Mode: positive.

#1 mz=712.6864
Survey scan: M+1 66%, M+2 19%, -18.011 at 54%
ion 694.675: 100 "C44H88NO4+ (H2O lost)"
ion 695.679: 59
ion 282.281: 21 "C18H36NO+"
ion 310.312: 19 "C20H40NO+"
ion 712.685: 18 "C44H90NO5+ precursor"
ion 676.664: 18 "C44H86NO3+ (2 H2O lost)"
ion 696.681: 16
ion 677.668: 10
ion 264.270: 7 "C18H34N+"
ion 300.291: 7 "C18H38NO2+"
ion 292.301: 7 "C20H38N+"
ion 328.323: 6 "C20H42NO2+"
ion 658.654: 5 "C44H84NO2+ (3 H2O lost)"
ion 311.316: 5
Annotation: Likely formula C44H89NO5 ([M+H]+, ion C44H90NO5+). Likely class: Sphingolipids. Confidence 0.91. Retention 14.0 min.

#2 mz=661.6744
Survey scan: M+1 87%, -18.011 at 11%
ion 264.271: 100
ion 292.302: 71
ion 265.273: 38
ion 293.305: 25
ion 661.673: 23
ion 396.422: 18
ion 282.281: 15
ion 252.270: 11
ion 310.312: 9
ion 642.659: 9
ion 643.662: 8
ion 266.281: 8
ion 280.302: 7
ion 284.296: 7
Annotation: Likely the lipid Cer 44:1;O2 (C44H87NO3, [M+H-H2O]+). The selected precursor is its M+1 isotope peak. Confidence 0.80. Retention 14.2 min.

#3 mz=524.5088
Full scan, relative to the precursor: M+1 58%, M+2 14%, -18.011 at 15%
ion 524.507: 100 "C33H66NO3+ precursor"
ion 312.292: 29 "C19H38NO2+"
ion 506.497: 15 "C33H64NO2+ (H2O lost)"
ion 294.281: 10 "C19H36NO+"
ion 313.295: 6
ion 507.499: 6
ion 252.270: 5 "C17H34N+"
ion 270.280: 4 "C17H36NO+"
ion 326.307: 3 "C20H40NO2+"
ion 295.284: 2
ion 254.250: 2 "C16H32NO+"
ion 95.086: 2 "C7H11+"
ion 488.487: 2 "C33H62NO+ (2 H2O lost)"
ion 508.547: 2
Annotation: Likely formula C33H67NO4 ([M+H-H2O]+, ion C33H66NO3+). Confidence 0.84. Retention 13.9 min.

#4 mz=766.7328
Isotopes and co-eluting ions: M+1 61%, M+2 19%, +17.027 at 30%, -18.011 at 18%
ion 520.512: 100 "C34H66NO2+"
ion 538.523: 62 "C34H68NO3+"
ion 521.516: 43
ion 506.497: 27 "C33H64NO2+"
ion 539.526: 24
ion 766.733: 19 "C48H96NO5+ precursor"
ion 524.507: 18 "C33H66NO3+"
ion 748.722: 18 "C48H94NO4+ (H2O lost)"
ion 507.499: 11
ion 284.296: 10 "C18H38NO+"
ion 749.725: 9
ion 522.518: 9
ion 556.534: 9 "C34H70NO4+"
ion 165.092: 8 "C10H13O2+"
Annotation: Tentatively CCCCCCCCCCCCCCCC(O)C(CO)NC(=O)CC(CCCCCCCCCCCCC)OC(=O)CCCCCCCCCCCCC or a related isomer (C48H95NO5, [M+H]+). Likely class: Fatty Acyls. Confidence 0.52. Retention 14.2 min.
Possible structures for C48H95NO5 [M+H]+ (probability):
  CCCCCCCCCCCCCCCC(O)C(CO)NC(=O)CC(CCCCCCCCCCCCC)OC(=O)CCCCCCCCCCCCC (26%)
  other (74%)

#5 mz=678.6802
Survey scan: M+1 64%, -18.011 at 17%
ion 678.680: 100 "C44H88NO3+ precursor"
ion 664.664: 49 "C43H86NO3+ (CH2 lost)"
ion 660.667: 21 "C44H86NO2+ (H2O lost)"
ion 292.302: 20 "C20H38N+"
ion 293.305: 18
ion 264.270: 12 "C18H34N+"
ion 282.281: 11 "C18H36NO+"
ion 661.673: 10
ion 300.291: 10 "C18H38NO2+"
ion 662.684: 9
ion 659.657: 9
ion 310.312: 8 "C20H40NO+"
ion 328.323: 6 "C20H42NO2+"
ion 284.296: 4 "C18H38NO+"
Annotation: Ion formula probably C44H88NO3+. Likely class: Sphingolipids. Confidence 0.84. Retention 14.0 min.

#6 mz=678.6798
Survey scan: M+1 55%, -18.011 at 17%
ion 678.680: 100 "C44H88NO3+ precursor"
ion 664.665: 42 "C43H86NO3+ (CH2 lost)"
ion 660.668: 24 "C44H86NO2+ (H2O lost)"
ion 292.301: 22 "C20H38N+"
ion 293.305: 21
ion 662.684: 14
ion 661.671: 12
ion 282.280: 11 "C18H36NO+"
ion 659.657: 10
ion 264.270: 9 "C18H34N+"
ion 300.291: 9 "C18H38NO2+"
ion 121.065: 8 "C8H9O+"
ion 310.312: 7 "C20H40NO+"
ion 328.322: 6 "C20H42NO2+"
Annotation: Ion formula probably C44H88NO3+. Likely class: Sphingolipids. Confidence 0.84. Retention 14.1 min.

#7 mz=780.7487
ion 520.523: 100
ion 521.518: 62
ion 539.527: 52
ion 538.534: 45
ion 762.739: 38 "C49H96NO4+ (H2O lost)"
ion 538.518: 37 "C34H68NO3+"
ion 780.750: 35 "C49H98NO5+ precursor"
ion 284.297: 30 "C18H38NO+"
ion 556.534: 27 "C34H70NO4+"
ion 522.518: 26
ion 763.741: 25
ion 534.528: 19 "C35H68NO2+"
ion 520.656: 18
ion 540.529: 17
Annotation: Tentatively CCCCCCCCCCCCCCCC(O)C(CO)NC(=O)CC(CCCCCCCCCCCCC)OC(=O)CCCCCCCCCCCCCC or a related isomer (C49H97NO5, [M+H]+). Likely class: Fatty Acyls. Confidence 0.52. The spectrum may be mixed. Retention 14.2 min.
Possible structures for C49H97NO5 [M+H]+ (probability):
  CCCCCCCCCCCCCCCC(O)C(CO)NC(=O)CC(CCCCCCCCCCCCC)OC(=O)CCCCCCCCCCCCCC (41%)
  other (59%)

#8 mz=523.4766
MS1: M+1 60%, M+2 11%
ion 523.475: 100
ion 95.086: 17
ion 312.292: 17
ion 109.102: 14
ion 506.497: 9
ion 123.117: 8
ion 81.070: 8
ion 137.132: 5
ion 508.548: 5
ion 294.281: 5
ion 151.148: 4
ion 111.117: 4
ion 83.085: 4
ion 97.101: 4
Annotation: Small ions: 151.148 C11H19+, 137.132 C10H17+, 123.117 C9H15+, 111.117 C8H15+, 109.102 C8H13+, 97.101 C7H13+, 95.086 C7H11+, 83.085 C6H11+, 81.070 C6H9+. No formula scored well. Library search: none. Retention 14.2 min.

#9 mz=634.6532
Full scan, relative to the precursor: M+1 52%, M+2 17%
ion 634.654: 100 "C42H84NO2+ precursor"
ion 520.512: 66 "C34H66NO2+"
ion 521.516: 24
ion 264.270: 12 "C18H34N+"
ion 284.296: 8 "C18H38NO+"
ion 265.274: 8
ion 250.254: 7 "C17H32N+"
ion 538.523: 7
ion 368.391: 7 "C24H50NO+"
ion 266.284: 6 "C18H36N+"
ion 620.638: 6 "C41H82NO2+ (CH2 lost)"
ion 522.518: 4
ion 396.422: 4 "C26H54NO+"
ion 616.642: 3 "C42H82NO+ (H2O lost)"
Annotation: Ion formula probably C42H84NO2+. Confidence 0.71. Retention 14.0 min.

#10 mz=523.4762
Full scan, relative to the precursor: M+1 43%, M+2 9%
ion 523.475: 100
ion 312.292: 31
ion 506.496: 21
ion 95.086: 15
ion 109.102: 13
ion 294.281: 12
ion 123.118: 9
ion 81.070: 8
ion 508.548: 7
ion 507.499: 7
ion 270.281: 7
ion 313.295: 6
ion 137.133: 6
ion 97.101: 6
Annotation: Small ions: 137.133 C10H17+, 123.118 C9H15+, 109.102 C8H13+, 97.101 C7H13+, 95.086 C7H11+, 81.070 C6H9+. No formula scored well. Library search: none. Retention 14.2 min.

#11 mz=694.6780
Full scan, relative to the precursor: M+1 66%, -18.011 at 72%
ion 694.675: 100 "C44H88NO4+ precursor"
ion 680.659: 62 "C43H86NO4+ (CH2 lost)"
ion 676.664: 61 "C44H86NO3+ (H2O lost)"
ion 678.678: 44
ion 264.270: 38 "C18H34N+"
ion 677.667: 32
ion 282.280: 27 "C18H36NO+"
ion 679.683: 19
ion 310.312: 19 "C20H40NO+"
ion 658.654: 13 "C44H84NO2+ (2 H2O lost)"
ion 660.668: 12
ion 662.649: 11 "C43H84NO3+ (CH4O lost)"
ion 292.301: 10 "C20H38N+"
ion 300.291: 10 "C18H38NO2+"
Annotation: Likely formula C44H87NO4 ([M+H]+, ion C44H88NO4+). Likely class: Sphingolipids. Confidence 0.89. Retention 13.9 min.

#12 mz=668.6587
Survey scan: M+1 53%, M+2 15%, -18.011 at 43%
ion 650.649: 100 "C42H84NO3+ (H2O lost)"
ion 651.652: 52
ion 652.655: 14
ion 668.657: 13 "C42H86NO4+ precursor"
ion 632.638: 8 "C42H82NO2+ (2 H2O lost)"
ion 282.281: 8 "C18H36NO+"
ion 284.296: 7 "C18H38NO+"
ion 266.286: 6 "C18H36N+"
ion 300.291: 5 "C18H38NO2+"
ion 264.270: 4 "C18H34N+"
ion 384.387: 4
ion 653.658: 4
ion 633.642: 4
ion 312.327: 2
Annotation: Likely the lipid Cer 42:0;O3 (C42H85NO4, [M+H]+). Confidence 0.74. Retention 13.9 min.

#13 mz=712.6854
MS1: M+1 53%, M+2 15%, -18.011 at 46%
ion 694.675: 100 "C44H88NO4+ (H2O lost)"
ion 695.679: 56
ion 712.685: 26 "C44H90NO5+ precursor"
ion 282.281: 20 "C18H36NO+"
ion 310.312: 19 "C20H40NO+"
ion 676.664: 17 "C44H86NO3+ (2 H2O lost)"
ion 696.681: 15
ion 677.668: 9
ion 264.271: 7 "C18H34N+"
ion 292.301: 6 "C20H38N+"
ion 300.291: 6 "C18H38NO2+"
ion 328.322: 5 "C20H42NO2+"
ion 283.284: 5
ion 311.315: 4
Annotation: Likely formula C44H89NO5 ([M+H]+, ion C44H90NO5+). Likely class: Sphingolipids. Confidence 0.90. Retention 14.1 min.

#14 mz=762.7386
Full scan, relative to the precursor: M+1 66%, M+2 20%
ion 520.512: 100 "C34H66NO2+"
ion 521.515: 27
ion 538.523: 24 "C34H68NO3+"
ion 165.092: 22 "C10H13O2+"
ion 762.738: 16 "C49H96NO4+ precursor"
ion 506.496: 8 "C33H64NO2+"
ion 748.721: 8 "C48H94NO4+ (CH2 lost)"
ion 522.518: 6
ion 524.508: 5 "C33H66NO3+"
ion 534.529: 4
ion 284.296: 4
ion 254.249: 3
ion 556.532: 3
ion 535.532: 2
Annotation: Likely formula C49H97NO5 ([M+H-H2O]+, ion C49H96NO4+). Another ion of the same compound would help confirm this. Confidence 0.81. Retention 14.2 min.

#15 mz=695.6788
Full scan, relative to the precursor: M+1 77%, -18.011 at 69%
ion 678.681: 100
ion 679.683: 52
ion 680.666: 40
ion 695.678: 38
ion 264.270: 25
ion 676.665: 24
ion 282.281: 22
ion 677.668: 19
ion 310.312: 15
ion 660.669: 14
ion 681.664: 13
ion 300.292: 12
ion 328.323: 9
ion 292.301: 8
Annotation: Ion formula probably C44H88NO4+. The selected precursor is its M+1 isotope peak. Retention 14.0 min.

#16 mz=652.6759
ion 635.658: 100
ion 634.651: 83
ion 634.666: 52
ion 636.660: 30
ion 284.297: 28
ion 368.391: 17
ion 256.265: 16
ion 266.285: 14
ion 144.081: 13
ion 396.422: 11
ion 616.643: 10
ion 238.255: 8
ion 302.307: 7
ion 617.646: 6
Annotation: Losses from the precursor: H2O to 634.666. Small ions: 144.081 C10H10N+. No formula scored well. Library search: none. The spectrum may be mixed. Retention 14.0 min.

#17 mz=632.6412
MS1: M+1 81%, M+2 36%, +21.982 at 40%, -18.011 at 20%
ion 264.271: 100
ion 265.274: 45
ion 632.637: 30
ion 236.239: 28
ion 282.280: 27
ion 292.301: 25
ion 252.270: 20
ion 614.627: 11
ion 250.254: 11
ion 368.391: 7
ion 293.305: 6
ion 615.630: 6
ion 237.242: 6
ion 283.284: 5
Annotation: The ion is C42H82NO2+. Retention 13.9 min.

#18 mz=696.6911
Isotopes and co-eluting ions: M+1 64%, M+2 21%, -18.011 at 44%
ion 678.680: 100 "C44H88NO3+ (H2O lost)"
ion 679.684: 56
ion 696.690: 18 "C44H90NO4+ precursor"
ion 680.687: 15
ion 660.670: 10 "C44H86NO2+ (2 H2O lost)"
ion 282.280: 7 "C18H36NO+"
ion 310.311: 5 "C20H40NO+"
ion 300.292: 5 "C18H38NO2+"
ion 312.328: 5 "C20H42NO+"
ion 661.673: 5
ion 328.323: 5 "C20H42NO2+"
ion 681.681: 5
ion 264.270: 4 "C18H34N+"
ion 294.317: 4
Annotation: Tentatively the lipid Cer 44:0;O3 (C44H89NO4, [M+H]+). Confidence 0.58. Retention 14.2 min.

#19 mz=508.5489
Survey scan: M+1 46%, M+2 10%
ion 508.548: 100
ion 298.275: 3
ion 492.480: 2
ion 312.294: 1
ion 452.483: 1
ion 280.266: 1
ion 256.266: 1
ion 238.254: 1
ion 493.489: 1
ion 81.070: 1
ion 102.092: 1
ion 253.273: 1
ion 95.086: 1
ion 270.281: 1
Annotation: Losses from the precursor: C4H8 to 452.483. Small ions: 102.092 C5H12NO+, 95.086 C7H11+, 81.070 C6H9+. No formula scored well. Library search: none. Retention 14.0 min.

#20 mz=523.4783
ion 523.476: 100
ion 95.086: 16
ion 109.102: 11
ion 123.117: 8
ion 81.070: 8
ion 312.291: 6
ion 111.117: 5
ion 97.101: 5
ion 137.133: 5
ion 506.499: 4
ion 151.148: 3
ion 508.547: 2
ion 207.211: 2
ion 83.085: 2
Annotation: Small ions: 137.133 C10H17+, 123.117 C9H15+, 111.117 C8H15+, 109.102 C8H13+, 97.101 C7H13+, 95.086 C7H11+, 83.085 C6H11+, 81.070 C6H9+. No formula scored well. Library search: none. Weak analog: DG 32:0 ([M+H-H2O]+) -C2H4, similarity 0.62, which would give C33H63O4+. Retention 14.2 min.

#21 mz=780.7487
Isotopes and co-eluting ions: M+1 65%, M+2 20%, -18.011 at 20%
ion 520.514: 100 "C34H66NO2+"
ion 538.524: 85 "C34H68NO3+"
ion 521.516: 64
ion 539.526: 43
ion 780.749: 27 "C49H98NO5+ precursor"
ion 762.738: 24 "C49H96NO4+ (H2O lost)"
ion 534.528: 19 "C35H68NO2+"
ion 556.533: 15 "C34H70NO4+"
ion 763.741: 14
ion 284.297: 13 "C18H38NO+"
ion 522.519: 13
ion 552.539: 12 "C35H70NO3+"
ion 540.529: 9
ion 535.531: 8
Annotation: Tentatively CCCCCCCCCCCCCCCC(O)C(CO)NC(=O)CC(CCCCCCCCCCCCC)OC(=O)CCCCCCCCCCCCCC or a related isomer (C49H97NO5, [M+H]+). Likely class: Fatty Acyls. Confidence 0.52. Retention 14.1 min.
Possible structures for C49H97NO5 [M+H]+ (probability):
  CCCCCCCCCCCCCCCC(O)C(CO)NC(=O)CC(CCCCCCCCCCCCC)OC(=O)CCCCCCCCCCCCCC (47%)
  CCCCCCCCCCCCCCCC(O)C(CO)NC(=O)CCCCCCCCCCCCCCCOC(=O)CCCCCCCCCCCCCC (8%)
  other (45%)

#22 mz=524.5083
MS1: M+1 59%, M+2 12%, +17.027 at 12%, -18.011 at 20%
ion 524.507: 100 "C33H66NO3+ precursor"
ion 312.291: 26 "C19H38NO2+"
ion 506.496: 15 "C33H64NO2+ (H2O lost)"
ion 508.548: 10
ion 294.281: 9 "C19H36NO+"
ion 507.500: 6
ion 313.295: 5
ion 252.270: 5 "C17H34N+"
ion 509.553: 5
ion 270.280: 4 "C17H36NO+"
ion 326.308: 3 "C20H40NO2+"
ion 488.486: 2 "C33H62NO+ (2 H2O lost)"
ion 254.250: 2 "C16H32NO+"
ion 295.283: 2
Annotation: Likely formula C33H67NO4 ([M+H-H2O]+, ion C33H66NO3+). Confidence 0.84. Retention 14.0 min.

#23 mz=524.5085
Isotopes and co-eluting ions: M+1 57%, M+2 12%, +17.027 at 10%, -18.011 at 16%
ion 524.507: 100 "C33H66NO3+ precursor"
ion 312.291: 26 "C19H38NO2+"
ion 506.496: 15 "C33H64NO2+ (H2O lost)"
ion 508.548: 11
ion 294.281: 9 "C19H36NO+"
ion 507.500: 6
ion 313.295: 5
ion 252.270: 5 "C17H34N+"
ion 270.280: 5 "C17H36NO+"
ion 509.552: 4
ion 488.486: 2 "C33H62NO+ (2 H2O lost)"
ion 295.284: 2
ion 95.086: 2 "C7H11+"
ion 254.251: 2
Annotation: Likely formula C33H67NO4 ([M+H-H2O]+, ion C33H66NO3+). Confidence 0.84. Retention 14.0 min.

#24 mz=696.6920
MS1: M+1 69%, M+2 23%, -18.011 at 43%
ion 678.681: 100 "C44H88NO3+ (H2O lost)"
ion 679.683: 66
ion 696.690: 23 "C44H90NO4+ precursor"
ion 680.686: 18
ion 660.670: 12 "C44H86NO2+ (2 H2O lost)"
ion 282.281: 12 "C18H36NO+"
ion 300.291: 10 "C18H38NO2+"
ion 310.312: 9 "C20H40NO+"
ion 328.323: 8 "C20H42NO2+"
ion 264.270: 7 "C18H34N+"
ion 661.673: 7
ion 292.302: 6 "C20H38N+"
ion 681.688: 4
ion 318.302: 3
Annotation: Tentatively the lipid Cer 44:0;O3 (C44H89NO4, [M+H]+). Confidence 0.58. Retention 14.1 min.

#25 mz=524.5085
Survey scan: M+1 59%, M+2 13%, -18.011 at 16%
ion 524.508: 100 "C33H66NO3+ precursor"
ion 312.291: 25 "C19H38NO2+"
ion 506.497: 13 "C33H64NO2+ (H2O lost)"
ion 294.281: 10 "C19H36NO+"
ion 508.548: 8
ion 313.294: 6
ion 252.270: 6 "C17H34N+"
ion 507.499: 5
ion 270.281: 4 "C17H36NO+"
ion 509.552: 3
ion 326.307: 3 "C20H40NO2+"
ion 488.485: 2 "C33H62NO+ (2 H2O lost)"
ion 295.284: 2
ion 254.249: 2 "C16H32NO+"
Annotation: Likely formula C33H67NO4 ([M+H-H2O]+, ion C33H66NO3+). Confidence 0.84. Retention 14.0 min.

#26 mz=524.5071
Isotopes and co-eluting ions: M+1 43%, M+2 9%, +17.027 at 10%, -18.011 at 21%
ion 524.507: 100 "C33H66NO3+ precursor"
ion 312.291: 24 "C19H38NO2+"
ion 506.499: 15
ion 294.280: 8 "C19H36NO+"
ion 508.549: 7
ion 507.500: 6
ion 313.296: 6
ion 95.086: 6 "C7H11+"
ion 270.281: 5 "C17H36NO+"
ion 252.270: 5 "C17H34N+"
ion 109.102: 4 "C8H13+"
ion 326.308: 3 "C20H40NO2+"
ion 81.069: 3 "C6H9+"
ion 123.117: 3 "C9H15+"
Annotation: Likely formula C33H67NO4 ([M+H-H2O]+, ion C33H66NO3+). Confidence 0.83. Retention 14.1 min.

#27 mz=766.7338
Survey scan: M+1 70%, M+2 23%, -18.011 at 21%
ion 520.513: 100 "C34H66NO2+"
ion 538.523: 67 "C34H68NO3+"
ion 521.516: 44
ion 506.496: 41 "C33H64NO2+"
ion 539.526: 26
ion 524.507: 25 "C33H66NO3+"
ion 766.733: 19 "C48H96NO5+ precursor"
ion 748.722: 18 "C48H94NO4+ (H2O lost)"
ion 507.500: 15
ion 284.296: 13 "C18H38NO+"
ion 525.511: 10
ion 749.726: 10
ion 556.533: 9 "C34H70NO4+"
ion 522.519: 9
Annotation: Tentatively CCCCCCCCCCCCCCCC(O)C(CO)NC(=O)CC(CCCCCCCCCCCCC)OC(=O)CCCCCCCCCCCCC or a related isomer (C48H95NO5, [M+H]+). Likely class: Fatty Acyls. Confidence 0.52. Retention 14.2 min.
Possible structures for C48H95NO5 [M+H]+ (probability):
  CCCCCCCCCCCCCCCC(O)C(CO)NC(=O)CC(CCCCCCCCCCCCC)OC(=O)CCCCCCCCCCCCC (26%)
  other (74%)

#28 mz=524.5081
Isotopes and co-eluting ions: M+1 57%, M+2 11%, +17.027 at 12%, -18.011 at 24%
ion 524.507: 100 "C33H66NO3+ precursor"
ion 312.291: 26 "C19H38NO2+"
ion 506.496: 17 "C33H64NO2+ (H2O lost)"
ion 508.548: 9
ion 294.281: 8 "C19H36NO+"
ion 507.500: 7
ion 313.295: 6
ion 270.281: 5 "C17H36NO+"
ion 252.271: 5 "C17H34N+"
ion 509.551: 4
ion 326.308: 3 "C20H40NO2+"
ion 254.250: 2 "C16H32NO+"
ion 295.285: 2
ion 298.277: 2
Annotation: Likely formula C33H67NO4 ([M+H-H2O]+, ion C33H66NO3+). Confidence 0.84. Retention 14.0 min.

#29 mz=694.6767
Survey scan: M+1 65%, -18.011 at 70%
ion 678.680: 100
ion 694.675: 93 "C44H88NO4+ precursor"
ion 676.664: 48 "C44H86NO3+ (H2O lost)"
ion 679.683: 48
ion 680.662: 44 "C43H86NO4+ (CH2 lost)"
ion 264.270: 36 "C18H34N+"
ion 282.281: 28 "C18H36NO+"
ion 677.668: 27
ion 310.312: 19 "C20H40NO+"
ion 660.669: 16
ion 300.292: 13 "C18H38NO2+"
ion 658.654: 12 "C44H84NO2+ (2 H2O lost)"
ion 292.301: 10 "C20H38N+"
ion 328.323: 10 "C20H42NO2+"
Annotation: Ion formula probably C44H88NO4+. Confidence 0.89. Retention 14.0 min.
